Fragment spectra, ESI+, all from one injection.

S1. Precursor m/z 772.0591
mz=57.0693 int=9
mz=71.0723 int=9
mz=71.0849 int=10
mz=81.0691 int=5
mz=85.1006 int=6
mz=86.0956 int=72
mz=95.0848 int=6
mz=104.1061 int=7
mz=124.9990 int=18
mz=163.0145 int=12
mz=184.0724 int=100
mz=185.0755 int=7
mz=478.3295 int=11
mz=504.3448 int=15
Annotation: By mass alone: 104.1061 C5H14NO+, 95.0848 C7H11+, 86.0956 C5H12N+, 85.1006 C6H13+, 71.0849 C5H11+, 57.0693 C4H9+. Retention 14.5 min.

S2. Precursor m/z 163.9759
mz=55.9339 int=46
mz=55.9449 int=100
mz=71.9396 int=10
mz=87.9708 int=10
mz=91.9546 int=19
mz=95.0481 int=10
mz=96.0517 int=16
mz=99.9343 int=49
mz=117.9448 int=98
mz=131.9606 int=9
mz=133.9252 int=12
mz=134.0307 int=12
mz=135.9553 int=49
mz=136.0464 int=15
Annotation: Reads as inorganic or metal-containing ion. Retention 14.6 min.

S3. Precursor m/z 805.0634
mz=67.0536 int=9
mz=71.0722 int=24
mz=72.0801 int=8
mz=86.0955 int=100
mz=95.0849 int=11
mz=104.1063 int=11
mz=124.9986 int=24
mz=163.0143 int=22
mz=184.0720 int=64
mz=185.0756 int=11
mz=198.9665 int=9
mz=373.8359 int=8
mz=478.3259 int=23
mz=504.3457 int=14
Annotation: By mass alone: 104.1063 C5H14NO+, 95.0849 C7H11+, 86.0955 C5H12N+, 72.0801 C4H10N+, 67.0536 C5H7+. Retention 14.5 min.

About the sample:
Instrument: Orbitrap Fusion Lumos
Method: C18 HSS T3, positive mode
Run type: blank
Title: RM 8231 Frozen Human Plasma Suite for Metabolomics (Fusion Lumos)
MassIVE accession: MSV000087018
